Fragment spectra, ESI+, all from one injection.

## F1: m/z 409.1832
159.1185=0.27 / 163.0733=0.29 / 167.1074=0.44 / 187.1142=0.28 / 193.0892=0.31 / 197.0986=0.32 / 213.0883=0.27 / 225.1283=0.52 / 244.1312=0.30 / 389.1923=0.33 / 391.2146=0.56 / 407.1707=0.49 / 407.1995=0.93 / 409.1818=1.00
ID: By mass alone: 167.1074 C10H15O2+. Elutes at 201 s.

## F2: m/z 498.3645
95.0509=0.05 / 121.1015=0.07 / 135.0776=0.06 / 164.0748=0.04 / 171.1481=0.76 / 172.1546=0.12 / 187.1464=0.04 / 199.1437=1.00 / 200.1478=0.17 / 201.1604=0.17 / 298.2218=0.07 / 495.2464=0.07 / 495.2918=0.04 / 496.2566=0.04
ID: Ion C25H48N5O5+, likely [M+H]+ of C25H47N5O5; structure open. Confidence 0.74. Elutes at 223 s.
Fragment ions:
  121.1015 C9H13+
  171.1481 C9H19N2O+
  172.1546 C7H18N5+
  199.1437 C10H19N2O2+
  201.1604 C10H21N2O2+
Chance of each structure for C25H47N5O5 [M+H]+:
  CC(C)C(C=O)NC(=O)C(NC(=O)C(NC(=O)C(NC(=O)C(N)C(C)C)C(C)C)C(C)C)C(C)C (in silico) (0.12)
  something else (0.88)

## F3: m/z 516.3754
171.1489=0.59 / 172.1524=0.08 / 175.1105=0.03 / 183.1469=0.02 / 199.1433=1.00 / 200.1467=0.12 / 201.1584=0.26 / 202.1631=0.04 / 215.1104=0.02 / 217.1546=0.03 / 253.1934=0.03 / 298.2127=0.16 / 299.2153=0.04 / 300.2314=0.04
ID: Best ion formula, uncertain: C25H50N5O6+. Another ion of the same compound would help confirm this. Confidence 0.67. Elutes at 226 s.
Fragment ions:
  171.1489 C9H19N2O+
  199.1433 C10H19N2O2+
  298.2127 C15H28N3O3+

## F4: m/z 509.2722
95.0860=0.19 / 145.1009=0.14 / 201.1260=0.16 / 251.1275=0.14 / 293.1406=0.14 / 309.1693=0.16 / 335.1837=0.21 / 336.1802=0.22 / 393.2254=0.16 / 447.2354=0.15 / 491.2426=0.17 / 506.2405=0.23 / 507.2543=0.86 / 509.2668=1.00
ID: By mass alone: 145.1009 C11H13+, 95.0860 C7H11+. Elutes at 230 s.

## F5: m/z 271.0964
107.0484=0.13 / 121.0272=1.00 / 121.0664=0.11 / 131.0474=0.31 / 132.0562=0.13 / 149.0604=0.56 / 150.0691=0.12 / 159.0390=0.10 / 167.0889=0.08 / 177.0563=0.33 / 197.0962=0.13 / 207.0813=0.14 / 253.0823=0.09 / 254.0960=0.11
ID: Ion C16H15O4+, likely [M+H]+ of C16H14O4; structure open. Elutes at 232 s.

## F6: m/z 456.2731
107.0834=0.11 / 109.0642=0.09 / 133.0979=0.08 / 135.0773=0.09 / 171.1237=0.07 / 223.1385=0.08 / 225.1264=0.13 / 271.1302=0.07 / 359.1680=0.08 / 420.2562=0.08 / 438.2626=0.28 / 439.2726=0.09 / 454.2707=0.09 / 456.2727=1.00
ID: Best ion formula, uncertain: C27H38NO5+. Elutes at 234 s.

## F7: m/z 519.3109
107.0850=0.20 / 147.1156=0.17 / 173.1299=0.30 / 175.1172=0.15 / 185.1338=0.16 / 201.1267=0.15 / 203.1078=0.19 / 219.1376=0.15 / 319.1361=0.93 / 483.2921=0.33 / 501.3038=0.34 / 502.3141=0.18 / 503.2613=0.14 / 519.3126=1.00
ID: By mass alone: 107.0850 C8H11+. Elutes at 239 s.

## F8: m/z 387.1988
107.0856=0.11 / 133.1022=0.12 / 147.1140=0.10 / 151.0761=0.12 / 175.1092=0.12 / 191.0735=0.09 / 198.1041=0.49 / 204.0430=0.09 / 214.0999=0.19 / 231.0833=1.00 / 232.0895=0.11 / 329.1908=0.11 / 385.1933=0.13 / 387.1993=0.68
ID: By mass alone: 151.0761 C9H11O2+, 107.0856 C8H11+. Elutes at 251 s.

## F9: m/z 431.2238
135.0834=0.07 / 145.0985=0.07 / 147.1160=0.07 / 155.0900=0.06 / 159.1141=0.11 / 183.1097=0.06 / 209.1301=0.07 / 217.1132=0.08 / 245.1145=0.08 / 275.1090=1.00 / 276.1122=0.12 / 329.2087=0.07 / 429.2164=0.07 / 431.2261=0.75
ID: By mass alone: 147.1160 C11H15+. Elutes at 255 s.

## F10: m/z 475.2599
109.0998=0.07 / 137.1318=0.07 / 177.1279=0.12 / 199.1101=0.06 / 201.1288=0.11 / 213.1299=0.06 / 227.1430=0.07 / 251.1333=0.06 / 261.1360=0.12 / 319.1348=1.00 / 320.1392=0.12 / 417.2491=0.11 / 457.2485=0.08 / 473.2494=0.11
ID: By mass alone: 137.1318 C10H17+. Elutes at 257 s.

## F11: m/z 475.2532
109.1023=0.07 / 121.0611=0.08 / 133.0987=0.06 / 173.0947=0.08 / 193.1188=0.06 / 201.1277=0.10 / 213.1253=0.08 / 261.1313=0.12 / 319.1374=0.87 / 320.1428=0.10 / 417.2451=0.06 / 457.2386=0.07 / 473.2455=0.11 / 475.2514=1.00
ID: Unknown. Elutes at 257 s.

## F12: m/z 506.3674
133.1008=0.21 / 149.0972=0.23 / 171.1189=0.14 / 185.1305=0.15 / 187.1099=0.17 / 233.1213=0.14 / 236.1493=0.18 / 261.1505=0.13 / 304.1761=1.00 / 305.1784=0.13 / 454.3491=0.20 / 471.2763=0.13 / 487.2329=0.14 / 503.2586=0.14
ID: Best ion formula, uncertain: C26H52NO8+. This scan alone may not settle the call. Elutes at 258 s.

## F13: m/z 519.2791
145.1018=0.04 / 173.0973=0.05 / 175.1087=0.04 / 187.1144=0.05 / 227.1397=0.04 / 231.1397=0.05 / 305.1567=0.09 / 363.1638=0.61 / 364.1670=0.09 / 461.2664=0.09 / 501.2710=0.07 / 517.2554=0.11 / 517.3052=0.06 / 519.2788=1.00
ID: By mass alone: 145.1018 C11H13+. Elutes at 261 s.

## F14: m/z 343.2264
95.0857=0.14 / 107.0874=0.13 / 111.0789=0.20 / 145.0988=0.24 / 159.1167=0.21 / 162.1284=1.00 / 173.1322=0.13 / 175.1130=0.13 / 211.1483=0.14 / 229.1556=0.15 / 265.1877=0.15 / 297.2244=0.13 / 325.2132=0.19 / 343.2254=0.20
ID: The ion is C22H31O3+. Much of the strong signal is not assigned to this ion. Elutes at 285 s.

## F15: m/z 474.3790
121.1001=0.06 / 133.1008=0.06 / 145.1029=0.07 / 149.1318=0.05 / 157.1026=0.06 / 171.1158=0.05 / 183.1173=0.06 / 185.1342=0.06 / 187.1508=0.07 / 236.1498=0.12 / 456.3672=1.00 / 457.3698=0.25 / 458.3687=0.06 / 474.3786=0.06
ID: Neutral losses: H2O to 456.3672. Candidate ion formulas, none certain: C26H52NO6+ (51% of fragment height). If right, neutral C26H51NO6, [M+H]+. Assuming C26H52NO6+: assigned ions: 456.3672 C26H50NO5+, 236.1498 C10H22NO5+, 183.1173 C14H15+, 171.1158 C13H15+, 149.1318 C11H17+, 133.1008 C10H13+, 121.1001 C9H13+. Elutes at 289 s.

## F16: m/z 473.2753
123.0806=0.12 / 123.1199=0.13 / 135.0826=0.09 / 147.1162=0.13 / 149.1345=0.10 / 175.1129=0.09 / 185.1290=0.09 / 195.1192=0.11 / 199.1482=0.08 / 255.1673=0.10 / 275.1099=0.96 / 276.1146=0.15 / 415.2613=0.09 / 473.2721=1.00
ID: By mass alone: 147.1162 C11H15+, 123.0806 C8H11O+. Elutes at 296 s.

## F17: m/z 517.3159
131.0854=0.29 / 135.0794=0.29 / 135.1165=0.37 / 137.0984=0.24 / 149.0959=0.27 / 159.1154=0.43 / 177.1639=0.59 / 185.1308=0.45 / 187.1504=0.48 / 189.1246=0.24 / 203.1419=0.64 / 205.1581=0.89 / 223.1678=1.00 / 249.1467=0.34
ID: The ion is C30H45O7+. Elutes at 300 s.

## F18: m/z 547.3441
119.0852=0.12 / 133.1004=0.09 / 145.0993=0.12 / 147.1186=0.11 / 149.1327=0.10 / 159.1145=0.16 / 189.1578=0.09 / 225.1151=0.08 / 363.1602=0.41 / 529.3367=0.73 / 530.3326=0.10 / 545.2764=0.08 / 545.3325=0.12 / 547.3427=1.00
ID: By mass alone: 149.1327 C11H17+, 133.1004 C10H13+, 119.0852 C9H11+. Elutes at 300 s.

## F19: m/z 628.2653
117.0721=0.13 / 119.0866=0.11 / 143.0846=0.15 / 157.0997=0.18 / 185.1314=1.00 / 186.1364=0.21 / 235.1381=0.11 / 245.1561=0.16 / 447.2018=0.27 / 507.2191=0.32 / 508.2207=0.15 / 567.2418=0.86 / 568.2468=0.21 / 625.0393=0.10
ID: By mass alone: 143.0846 C11H11+. Elutes at 313 s.

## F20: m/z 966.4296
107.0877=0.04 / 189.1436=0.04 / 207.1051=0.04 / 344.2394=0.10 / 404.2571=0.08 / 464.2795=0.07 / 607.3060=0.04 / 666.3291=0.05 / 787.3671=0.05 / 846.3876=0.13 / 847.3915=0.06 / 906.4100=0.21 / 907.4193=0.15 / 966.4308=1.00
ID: Neutral losses: C2H4O2 to 906.4100. Elutes at 358 s.

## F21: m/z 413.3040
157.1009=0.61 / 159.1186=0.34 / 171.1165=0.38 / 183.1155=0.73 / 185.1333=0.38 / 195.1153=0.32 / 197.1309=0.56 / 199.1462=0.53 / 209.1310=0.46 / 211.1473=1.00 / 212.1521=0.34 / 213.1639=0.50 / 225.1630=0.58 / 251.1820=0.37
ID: By mass alone: 171.1165 C13H15+, 157.1009 C12H13+. Elutes at 362 s.

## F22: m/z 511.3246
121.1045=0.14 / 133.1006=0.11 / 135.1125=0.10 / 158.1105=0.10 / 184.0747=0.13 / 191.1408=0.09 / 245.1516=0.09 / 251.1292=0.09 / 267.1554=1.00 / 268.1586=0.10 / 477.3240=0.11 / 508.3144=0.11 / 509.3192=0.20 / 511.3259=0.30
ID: By mass alone: 135.1125 C5H15N2O2+, 133.1006 C10H13+. Elutes at 368 s.

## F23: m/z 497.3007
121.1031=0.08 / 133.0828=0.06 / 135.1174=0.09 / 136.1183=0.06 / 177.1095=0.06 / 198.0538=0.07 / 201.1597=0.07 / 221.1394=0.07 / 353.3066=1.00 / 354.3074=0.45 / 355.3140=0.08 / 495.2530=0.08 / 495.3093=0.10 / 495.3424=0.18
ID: Best ion formula, uncertain: C29H41N2O5+. Confidence 0.60. Elutes at 382 s.
Fragment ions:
  135.1174 C10H15+
  198.0538 C12H8NO2+
  201.1597 C10H21N2O2+
  353.3066 C25H39N+•

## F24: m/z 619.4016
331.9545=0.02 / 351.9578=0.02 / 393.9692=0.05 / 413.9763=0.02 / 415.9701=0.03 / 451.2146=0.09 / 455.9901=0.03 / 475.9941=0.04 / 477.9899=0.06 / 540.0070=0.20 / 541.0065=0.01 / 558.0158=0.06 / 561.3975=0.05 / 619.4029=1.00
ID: Best ion formula, uncertain: C30H60NaO11+. Elutes at 384 s.

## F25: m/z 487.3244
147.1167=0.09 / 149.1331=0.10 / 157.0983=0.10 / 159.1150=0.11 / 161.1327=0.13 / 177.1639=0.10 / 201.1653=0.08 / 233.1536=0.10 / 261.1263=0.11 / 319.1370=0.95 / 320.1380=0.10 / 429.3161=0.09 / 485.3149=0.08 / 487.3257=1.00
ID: Ion C24H48NaO8+, likely [M+Na]+ of C24H48O8; structure open. This scan alone may not settle the call. Confidence 0.85. Elutes at 388 s.
Fragment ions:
  147.1167 C11H15+
  149.1331 C11H17+
  161.1327 C12H17+
  177.1639 C13H21+
  233.1536 C15H21O2+
  319.1370 C12H24NaO8+ loss of C12H24
  429.3161 C22H46NaO6+ loss of C2H2O2
  487.3257 C24H48NaO8+ precursor
Chance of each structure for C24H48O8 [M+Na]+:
  3,6,9,12,15,18-Hexaoxatriacontanoic acid, CCCCCCCCCCCCOCCOCCOCCOCCOCCOCC(=O)O (0.10)
  CCCCCCCCCCCCOC(=O)COCCOCCOCCOCCOCCO (in silico) (0.04)
  something else (0.86)

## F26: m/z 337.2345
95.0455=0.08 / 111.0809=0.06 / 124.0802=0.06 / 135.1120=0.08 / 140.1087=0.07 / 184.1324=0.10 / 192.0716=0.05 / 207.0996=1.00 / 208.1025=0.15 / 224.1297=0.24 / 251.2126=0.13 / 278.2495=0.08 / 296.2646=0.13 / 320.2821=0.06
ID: [M+Na]+ of C18H34O4; best candidate, uncertain: Dibutyl sebacate, CCCCOC(=O)CCCCCCCCC(=O)OCCCC. Confidence 0.57. Elutes at 389 s.
Fragment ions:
  111.0809 C7H11O+
  207.0996 C10H16NaO3+ loss of C8H18O

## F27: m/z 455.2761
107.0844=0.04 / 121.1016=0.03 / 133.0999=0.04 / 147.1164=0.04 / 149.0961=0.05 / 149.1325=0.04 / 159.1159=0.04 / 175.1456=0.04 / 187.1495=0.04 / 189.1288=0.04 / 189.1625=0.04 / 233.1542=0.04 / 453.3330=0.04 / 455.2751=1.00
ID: Best ion formula, uncertain: C26H40NaO5+. Confidence 0.60. Elutes at 397 s.
Fragment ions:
  121.1016 C9H13+
  147.1164 C11H15+
  149.0961 C10H13O+
  149.1325 C11H17+
  159.1159 C12H15+
  233.1542 C15H21O2+
  455.2751 C26H40NaO5+ precursor

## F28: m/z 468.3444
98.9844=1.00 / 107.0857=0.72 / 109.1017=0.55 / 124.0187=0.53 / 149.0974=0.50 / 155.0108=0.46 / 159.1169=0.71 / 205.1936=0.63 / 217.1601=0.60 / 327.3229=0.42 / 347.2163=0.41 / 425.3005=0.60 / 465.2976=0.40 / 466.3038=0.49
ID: Best ion formula, uncertain: C23H51NO6P+. This scan alone may not settle the call. Elutes at 399 s.

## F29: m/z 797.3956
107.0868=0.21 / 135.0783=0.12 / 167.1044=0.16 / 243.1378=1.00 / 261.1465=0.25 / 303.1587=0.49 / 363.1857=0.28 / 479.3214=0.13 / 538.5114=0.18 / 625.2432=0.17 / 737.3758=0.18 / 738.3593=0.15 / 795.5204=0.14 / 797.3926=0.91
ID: Neutral losses: C2H4O2 to 737.3758. Elutes at 406 s.

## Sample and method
Sample origin: Atta texana
Mass spectrometer: maXis
Material: ant trash material
Setting: trash location TB
Extract: dichloromethane-methanol (2:1)
Method: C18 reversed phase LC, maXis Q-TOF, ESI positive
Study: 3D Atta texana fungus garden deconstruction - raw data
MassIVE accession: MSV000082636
